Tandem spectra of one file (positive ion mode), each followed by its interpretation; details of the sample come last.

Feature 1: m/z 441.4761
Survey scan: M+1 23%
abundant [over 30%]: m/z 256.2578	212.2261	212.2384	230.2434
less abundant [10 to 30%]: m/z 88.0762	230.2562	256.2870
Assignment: Ion formula C28H61N2O+; adduct and structure open. A better scan would help confirm this. Eluted at 1.8 min.

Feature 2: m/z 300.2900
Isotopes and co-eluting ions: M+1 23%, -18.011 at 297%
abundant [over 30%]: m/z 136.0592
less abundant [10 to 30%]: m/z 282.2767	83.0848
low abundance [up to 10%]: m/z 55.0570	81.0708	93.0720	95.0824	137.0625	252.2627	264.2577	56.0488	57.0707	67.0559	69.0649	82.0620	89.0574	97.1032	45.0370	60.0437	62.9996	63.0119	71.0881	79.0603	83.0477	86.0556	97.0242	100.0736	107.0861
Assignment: Ion formula probably C18H38NO2+. Much of the strong signal is not assigned to this ion. Eluted at 1.8 min.

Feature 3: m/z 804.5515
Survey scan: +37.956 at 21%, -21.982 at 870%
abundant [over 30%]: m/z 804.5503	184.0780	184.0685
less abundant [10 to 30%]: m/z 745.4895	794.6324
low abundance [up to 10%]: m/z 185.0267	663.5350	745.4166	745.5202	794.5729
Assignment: Ion formula probably C46H79NO8P+. A better scan would help confirm this. Eluted at 1.8 min.

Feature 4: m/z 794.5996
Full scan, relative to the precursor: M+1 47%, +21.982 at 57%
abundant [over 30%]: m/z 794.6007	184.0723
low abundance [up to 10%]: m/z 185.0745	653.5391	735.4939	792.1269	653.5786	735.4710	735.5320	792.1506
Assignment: Ion formula C46H85NO7P+; adduct and structure open. Class: Glycerophospholipids. A better scan would help confirm this. Eluted at 1.8 min.
Fragment ions: m/z 184.0723 C5H15NO4P+ | m/z 735.5320 C43H76O7P+ | m/z 794.6007 C46H85NO7P+ precursor

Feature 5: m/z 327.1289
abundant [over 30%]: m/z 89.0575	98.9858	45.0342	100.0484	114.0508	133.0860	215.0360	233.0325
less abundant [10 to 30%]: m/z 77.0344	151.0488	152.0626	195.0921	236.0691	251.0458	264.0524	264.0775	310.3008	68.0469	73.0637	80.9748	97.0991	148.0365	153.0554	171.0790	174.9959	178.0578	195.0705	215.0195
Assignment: By mass alone: 45.0342 C2H5O+. The spectrum may be mixed. Eluted at 1.8 min.

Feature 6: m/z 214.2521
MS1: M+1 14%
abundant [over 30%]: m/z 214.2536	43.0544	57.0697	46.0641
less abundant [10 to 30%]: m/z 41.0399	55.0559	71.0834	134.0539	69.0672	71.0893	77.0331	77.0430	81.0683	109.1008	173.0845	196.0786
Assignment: Tentatively N,N-Dimethyldodecylamine, CCCCCCCCCCCCN(C)C or a related isomer (C14H31N, [M+H]+). Class: Organonitrogen compounds. Eluted at 1.8 min.
Candidates for C14H31N [M+H]+, with the chance of each: N,N-Dimethyldodecylamine, CCCCCCCCCCCCN(C)C, p=62% | not listed, p=38%
Fragment ions: m/z 41.0399 C3H5+ | m/z 43.0544 C3H7+ | m/z 46.0641 C2H8N+ | m/z 57.0697 C4H9+ | m/z 214.2536 C14H32N+ precursor

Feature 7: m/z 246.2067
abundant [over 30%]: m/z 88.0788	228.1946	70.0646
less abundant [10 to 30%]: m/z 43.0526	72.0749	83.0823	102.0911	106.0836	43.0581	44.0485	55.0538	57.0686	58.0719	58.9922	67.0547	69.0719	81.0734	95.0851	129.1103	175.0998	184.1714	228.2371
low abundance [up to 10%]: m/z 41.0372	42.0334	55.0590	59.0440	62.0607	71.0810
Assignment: Ion formula probably C13H28NO3+. A better scan would help confirm this. The spectrum may be mixed. Eluted at 1.8 min.

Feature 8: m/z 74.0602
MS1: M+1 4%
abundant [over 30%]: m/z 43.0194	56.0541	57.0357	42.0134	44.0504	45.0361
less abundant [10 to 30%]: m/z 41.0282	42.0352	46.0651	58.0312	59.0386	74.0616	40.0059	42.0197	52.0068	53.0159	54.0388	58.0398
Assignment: Ion C3H8NO+, likely [M+H]+ of C3H7NO; structure open. Much of the strong signal is not assigned to this ion. Eluted at 1.8 min.

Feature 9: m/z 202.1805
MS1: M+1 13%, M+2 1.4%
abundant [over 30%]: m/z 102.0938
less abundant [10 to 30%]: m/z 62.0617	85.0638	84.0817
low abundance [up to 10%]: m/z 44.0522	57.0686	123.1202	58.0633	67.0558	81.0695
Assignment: Ion formula C11H24NO2+; adduct and structure open. A better scan would help confirm this. Much of the strong signal is not assigned to this ion. Eluted at 1.9 min.

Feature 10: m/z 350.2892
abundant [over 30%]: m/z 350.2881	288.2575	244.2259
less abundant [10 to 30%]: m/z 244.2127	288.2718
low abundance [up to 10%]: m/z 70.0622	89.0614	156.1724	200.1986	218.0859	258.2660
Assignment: Not annotated. Eluted at 1.8 min.

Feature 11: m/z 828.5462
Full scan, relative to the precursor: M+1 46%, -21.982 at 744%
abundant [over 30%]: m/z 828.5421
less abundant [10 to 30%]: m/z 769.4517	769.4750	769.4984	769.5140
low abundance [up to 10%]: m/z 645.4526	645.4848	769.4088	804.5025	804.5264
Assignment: Ion formula probably C46H80NNaO8P+. Class: Glycerophospholipids. This ion alone may not settle the call. Eluted at 1.8 min.
Fragment ions: m/z 769.4750 C43H71NaO8P+ | m/z 828.5421 C46H80NNaO8P+ precursor

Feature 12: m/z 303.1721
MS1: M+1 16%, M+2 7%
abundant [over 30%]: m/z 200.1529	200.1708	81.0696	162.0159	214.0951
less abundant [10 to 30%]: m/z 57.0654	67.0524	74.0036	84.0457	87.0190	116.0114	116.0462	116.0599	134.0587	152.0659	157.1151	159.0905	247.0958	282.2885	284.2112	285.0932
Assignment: Losses from the precursor: C6H10O4 to 157.1151. By mass alone: 84.0457 C4H6NO+. Eluted at 1.8 min.

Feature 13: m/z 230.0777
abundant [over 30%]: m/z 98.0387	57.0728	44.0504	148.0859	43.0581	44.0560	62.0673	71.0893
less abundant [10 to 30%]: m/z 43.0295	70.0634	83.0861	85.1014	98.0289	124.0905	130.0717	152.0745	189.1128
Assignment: By mass alone: 83.0861 C6H11+, 44.0504 C2H6N+. The spectrum may be mixed. Eluted at 1.8 min.

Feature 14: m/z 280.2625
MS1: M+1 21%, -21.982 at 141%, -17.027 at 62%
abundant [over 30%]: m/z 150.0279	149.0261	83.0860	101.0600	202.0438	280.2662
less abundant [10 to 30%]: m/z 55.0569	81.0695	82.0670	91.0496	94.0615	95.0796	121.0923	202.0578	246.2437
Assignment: Ion formula probably C18H34NO+. This spectrum alone may not be enough to confirm it. Much of the strong signal is not assigned to this ion. Eluted at 1.9 min.

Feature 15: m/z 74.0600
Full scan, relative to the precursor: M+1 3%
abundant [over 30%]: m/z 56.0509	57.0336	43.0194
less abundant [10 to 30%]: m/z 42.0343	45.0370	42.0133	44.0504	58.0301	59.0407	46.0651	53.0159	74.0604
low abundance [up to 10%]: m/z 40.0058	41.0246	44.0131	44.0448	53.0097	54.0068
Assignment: Ion C3H8NO+, likely [M+H]+ of C3H7NO; structure open. Eluted at 1.8 min.
Candidates for C3H7NO [M+H]+, with the chance of each: Propanamide, CCC(N)=O, p=11% | Dimethylformamide, CN(C)C=O, p=8% | N-Methylacetamide, CNC(C)=O, p=6% | Aminoacetone, CC(=O)CN, p=5% | not listed, p=70%
Fragment ions: m/z 42.0343 C2H4N+ | m/z 44.0131 CH2NO+ | m/z 44.0504 C2H6N+ | m/z 46.0651 C2H8N+ | m/z 56.0509 C3H6N+ | m/z 57.0336 C3H5O+ | m/z 58.0301 C2H4NO+ | m/z 74.0604 C3H8NO+ precursor

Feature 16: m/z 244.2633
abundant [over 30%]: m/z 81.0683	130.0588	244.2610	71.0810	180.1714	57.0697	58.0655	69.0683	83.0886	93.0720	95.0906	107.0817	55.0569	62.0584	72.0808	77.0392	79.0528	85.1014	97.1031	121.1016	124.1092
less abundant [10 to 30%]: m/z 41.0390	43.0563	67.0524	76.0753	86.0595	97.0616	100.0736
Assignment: Ion formula probably C15H34NO+. This spectrum alone may not be enough to confirm it. Much of the strong signal is not assigned to this ion. Eluted at 1.8 min.

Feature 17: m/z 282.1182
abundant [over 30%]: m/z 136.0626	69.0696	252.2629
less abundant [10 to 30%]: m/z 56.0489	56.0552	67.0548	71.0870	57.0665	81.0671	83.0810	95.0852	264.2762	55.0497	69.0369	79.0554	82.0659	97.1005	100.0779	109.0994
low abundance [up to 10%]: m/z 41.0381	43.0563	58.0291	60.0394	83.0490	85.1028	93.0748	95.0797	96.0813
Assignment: By mass alone: 97.1005 C7H13+, 96.0813 C6H10N+, 82.0659 C5H8N+, 79.0554 C6H7+, 69.0696 C5H9+, 67.0548 C5H7+, 58.0291 C2H4NO+, 56.0489 C3H6N+, 41.0381 C3H5+. Eluted at 1.7 min.

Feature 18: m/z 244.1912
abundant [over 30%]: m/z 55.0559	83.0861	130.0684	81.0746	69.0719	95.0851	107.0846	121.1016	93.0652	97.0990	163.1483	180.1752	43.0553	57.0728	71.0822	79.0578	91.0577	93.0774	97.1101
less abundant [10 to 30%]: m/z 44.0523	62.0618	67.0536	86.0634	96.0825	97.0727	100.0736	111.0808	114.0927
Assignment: Ion C13H26NO3+, likely [M+H]+ of C13H25NO3; structure open. Much of the strong signal is not assigned to this ion. The spectrum may be mixed. Eluted at 1.9 min.

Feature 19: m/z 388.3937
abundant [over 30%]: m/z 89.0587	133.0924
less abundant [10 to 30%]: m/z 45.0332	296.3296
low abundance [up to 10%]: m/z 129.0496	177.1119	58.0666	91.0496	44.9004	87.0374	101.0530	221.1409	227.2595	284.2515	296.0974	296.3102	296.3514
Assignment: By mass alone: 89.0587 C4H9O2+, 45.0332 C2H5O+. The spectrum may be mixed. Eluted at 1.8 min.

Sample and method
Organism or sample type: Homo sapiens
Instrument: ABI Sciex 6600 TripleTOF
Study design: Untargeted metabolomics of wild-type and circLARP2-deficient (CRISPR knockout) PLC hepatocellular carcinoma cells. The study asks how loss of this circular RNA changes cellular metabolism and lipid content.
Run details: strain: PLC/PRF/5 (PLC) hepatocellular carcinoma cell line; genotype: circLARP2 knockout; material: Cultured cells; chromatography: HILIC; ACQUITY UPLC BEH Amide (100 x 2.1mm,1.7um)
Data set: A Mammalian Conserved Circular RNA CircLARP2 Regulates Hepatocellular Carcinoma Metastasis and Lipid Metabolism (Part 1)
